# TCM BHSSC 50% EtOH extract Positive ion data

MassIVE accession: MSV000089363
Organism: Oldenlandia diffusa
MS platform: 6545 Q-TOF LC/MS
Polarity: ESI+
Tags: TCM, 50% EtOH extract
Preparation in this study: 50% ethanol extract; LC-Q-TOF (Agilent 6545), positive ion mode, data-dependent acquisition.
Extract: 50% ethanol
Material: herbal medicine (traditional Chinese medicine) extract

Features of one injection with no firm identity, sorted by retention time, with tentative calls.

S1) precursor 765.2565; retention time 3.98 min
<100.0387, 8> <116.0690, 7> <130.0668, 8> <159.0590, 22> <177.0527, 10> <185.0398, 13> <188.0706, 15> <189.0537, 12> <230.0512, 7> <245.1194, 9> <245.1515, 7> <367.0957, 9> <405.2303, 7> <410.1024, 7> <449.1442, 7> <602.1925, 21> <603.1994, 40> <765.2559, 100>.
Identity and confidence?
[M+Na]+ of C34H46O18; a weak lead is Eleutheroside E, COc1cc(C2OCC3C(c4cc(OC)c(OC5OC(CO)C(O)C(O)C5O)c(OC)c4)OCC23)cc(OC)c1OC1OC(CO)C(O)C(O)C1O or something close to it. Estimated probability 0.62.
Peaks:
- 765.2559 = C34H46NaO18+ (precursor)
- 603.1994 = C28H36NaO13+
- 189.0537 = C11H9O3+
- 185.0398 = C6H10NaO5+
Possible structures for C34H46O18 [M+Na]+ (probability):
- Eleutheroside E, COc1cc(C2OCC3C(c4cc(OC)c(OC5OC(CO)C(O)C(O)C5O)c(OC)c4)OCC23)cc(OC)c1OC1OC(CO)C(O)C(O)C1O 0.62
- other 0.38

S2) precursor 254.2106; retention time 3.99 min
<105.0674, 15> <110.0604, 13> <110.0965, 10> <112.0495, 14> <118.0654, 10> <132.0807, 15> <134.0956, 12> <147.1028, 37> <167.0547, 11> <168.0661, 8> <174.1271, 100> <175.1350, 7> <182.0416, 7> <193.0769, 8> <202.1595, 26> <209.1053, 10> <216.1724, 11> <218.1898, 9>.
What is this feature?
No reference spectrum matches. Tentative formulas, best first: C15H28NO2+ (score 0.44, explains 55%). Low-mass fragments fit 110.0965 C7H12N+.

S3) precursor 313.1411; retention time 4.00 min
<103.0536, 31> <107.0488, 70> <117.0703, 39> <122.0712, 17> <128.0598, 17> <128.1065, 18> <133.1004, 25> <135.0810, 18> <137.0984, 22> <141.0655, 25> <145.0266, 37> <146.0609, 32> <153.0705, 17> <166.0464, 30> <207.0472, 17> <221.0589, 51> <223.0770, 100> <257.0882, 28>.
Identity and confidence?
Tentative composition C17H22NaO4+. Another ion of the same compound would help confirm this.

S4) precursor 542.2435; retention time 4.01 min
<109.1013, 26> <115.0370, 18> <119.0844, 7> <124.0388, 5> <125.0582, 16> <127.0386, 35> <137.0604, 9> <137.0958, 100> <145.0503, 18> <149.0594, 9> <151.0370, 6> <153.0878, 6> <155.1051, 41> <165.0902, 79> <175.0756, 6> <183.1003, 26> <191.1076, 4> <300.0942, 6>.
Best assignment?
Tentative composition C22H40NO14+. Estimated probability 0.80.
Peaks:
- 191.1076 = C12H15O2+
- 183.1003 = C10H15O3+
- 175.0756 = C11H11O2+
- 165.0902 = C10H13O2+
- 155.1051 = C9H15O2+
- 151.0370 = C8H7O3+
- 149.0594 = C9H9O2+
- 145.0503 = C6H9O4+
- 137.0958 = C9H13O+
- 137.0604 = C8H9O2+
- 127.0386 = C6H7O3+
- 125.0582 = C7H9O2+
- 119.0844 = C9H11+
- 109.1013 = C8H13+

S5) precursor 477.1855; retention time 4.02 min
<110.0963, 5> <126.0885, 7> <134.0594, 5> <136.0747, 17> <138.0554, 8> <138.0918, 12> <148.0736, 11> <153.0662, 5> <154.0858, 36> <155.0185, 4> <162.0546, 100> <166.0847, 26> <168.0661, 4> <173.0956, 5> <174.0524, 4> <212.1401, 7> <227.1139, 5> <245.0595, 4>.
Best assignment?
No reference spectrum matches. Formula: undetermined. Low-mass fragments fit 138.0918 C8H12NO+, 138.0554 C7H8NO2+, 110.0963 C7H12N+.

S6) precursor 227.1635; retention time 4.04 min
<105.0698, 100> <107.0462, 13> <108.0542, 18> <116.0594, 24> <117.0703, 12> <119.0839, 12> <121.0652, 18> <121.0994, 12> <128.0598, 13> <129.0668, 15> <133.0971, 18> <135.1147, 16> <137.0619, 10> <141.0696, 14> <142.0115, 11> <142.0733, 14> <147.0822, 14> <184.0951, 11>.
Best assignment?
Ion C13H23O3+, likely [M+H]+ of C13H22O3; structure open. Much of the strong signal is not assigned to this ion.

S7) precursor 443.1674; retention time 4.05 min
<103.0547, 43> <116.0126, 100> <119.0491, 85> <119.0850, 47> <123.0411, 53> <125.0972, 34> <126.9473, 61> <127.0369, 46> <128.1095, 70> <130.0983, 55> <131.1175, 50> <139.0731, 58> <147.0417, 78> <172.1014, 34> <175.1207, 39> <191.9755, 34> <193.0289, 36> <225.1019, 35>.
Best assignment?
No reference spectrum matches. Formula: undetermined. Low-mass fragments fit 119.0850 C9H11+, 103.0547 C8H7+.

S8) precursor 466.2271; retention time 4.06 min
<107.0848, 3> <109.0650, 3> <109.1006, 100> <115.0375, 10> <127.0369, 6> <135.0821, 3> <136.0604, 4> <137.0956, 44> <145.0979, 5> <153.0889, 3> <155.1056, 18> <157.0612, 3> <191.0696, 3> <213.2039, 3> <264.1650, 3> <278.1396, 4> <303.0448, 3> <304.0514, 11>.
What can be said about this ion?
Tentative composition C20H36NO11+. Estimated probability 0.71.
Peaks:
- 155.1056 = C9H15O2+
- 137.0956 = C9H13O+
- 115.0375 = C5H7O3+
- 109.1006 = C8H13+
